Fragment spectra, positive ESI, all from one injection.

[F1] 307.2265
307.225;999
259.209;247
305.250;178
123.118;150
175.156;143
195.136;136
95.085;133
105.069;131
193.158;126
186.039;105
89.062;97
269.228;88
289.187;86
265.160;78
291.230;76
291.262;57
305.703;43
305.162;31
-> Ion formula probably C17H32NaO3+. Another ion of the same compound would help confirm this. Eluted at 376 s.

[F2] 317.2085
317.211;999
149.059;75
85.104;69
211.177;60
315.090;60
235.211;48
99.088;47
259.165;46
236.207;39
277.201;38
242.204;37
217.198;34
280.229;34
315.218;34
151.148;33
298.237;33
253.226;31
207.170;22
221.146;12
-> Ion formula probably C18H30NaO3+. This scan alone may not settle the call. Eluted at 375 s.

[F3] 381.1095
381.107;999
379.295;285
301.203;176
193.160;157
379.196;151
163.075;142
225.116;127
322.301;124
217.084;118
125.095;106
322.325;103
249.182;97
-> Ion formula probably C20H22KO5+. Another ion of the same compound would help confirm this. Eluted at 372 s.

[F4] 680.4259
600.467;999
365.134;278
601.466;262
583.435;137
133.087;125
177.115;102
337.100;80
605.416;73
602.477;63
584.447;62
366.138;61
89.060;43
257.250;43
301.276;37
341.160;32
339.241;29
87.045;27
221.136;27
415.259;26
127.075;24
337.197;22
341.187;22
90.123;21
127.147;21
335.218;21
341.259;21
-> Ion formula probably C30H66NO13S+. Another ion of the same compound would help confirm this. Eluted at 372 s.

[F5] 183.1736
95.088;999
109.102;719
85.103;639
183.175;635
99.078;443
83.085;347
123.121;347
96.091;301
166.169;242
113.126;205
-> The ion is C12H23O+. This scan alone may not settle the call. Some main peaks are unassigned, so the spectrum may be mixed. Eluted at 377 s.

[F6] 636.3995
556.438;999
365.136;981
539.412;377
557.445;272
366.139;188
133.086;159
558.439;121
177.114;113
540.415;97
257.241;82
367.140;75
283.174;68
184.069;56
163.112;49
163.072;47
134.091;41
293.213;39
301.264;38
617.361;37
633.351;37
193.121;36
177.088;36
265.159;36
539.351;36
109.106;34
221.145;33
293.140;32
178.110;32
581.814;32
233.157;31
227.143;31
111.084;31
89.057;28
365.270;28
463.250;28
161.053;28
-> Ion formula probably C28H62NO12S+. This scan alone may not settle the call. Eluted at 371 s.

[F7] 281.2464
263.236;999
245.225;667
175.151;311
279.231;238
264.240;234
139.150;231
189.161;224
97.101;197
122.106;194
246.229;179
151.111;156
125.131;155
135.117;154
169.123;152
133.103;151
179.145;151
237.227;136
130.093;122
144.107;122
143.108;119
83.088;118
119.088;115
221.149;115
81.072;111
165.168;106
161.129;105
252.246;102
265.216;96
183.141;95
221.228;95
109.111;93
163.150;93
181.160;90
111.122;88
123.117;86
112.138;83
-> The ion is C18H33O2+. Eluted at 374 s.

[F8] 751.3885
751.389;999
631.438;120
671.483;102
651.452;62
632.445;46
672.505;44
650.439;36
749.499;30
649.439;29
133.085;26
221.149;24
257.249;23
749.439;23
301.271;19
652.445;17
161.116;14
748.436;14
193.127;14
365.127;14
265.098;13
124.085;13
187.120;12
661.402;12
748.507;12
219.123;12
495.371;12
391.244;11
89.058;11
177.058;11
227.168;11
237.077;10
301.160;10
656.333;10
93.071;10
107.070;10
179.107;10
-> Low-mass fragments fit 107.070 C4H11O3+, 93.071 C7H9+, 89.058 C4H9O2+. Eluted at 374 s.

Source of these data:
Sample origin: Homo sapiens
Instrument: maXis
Preparation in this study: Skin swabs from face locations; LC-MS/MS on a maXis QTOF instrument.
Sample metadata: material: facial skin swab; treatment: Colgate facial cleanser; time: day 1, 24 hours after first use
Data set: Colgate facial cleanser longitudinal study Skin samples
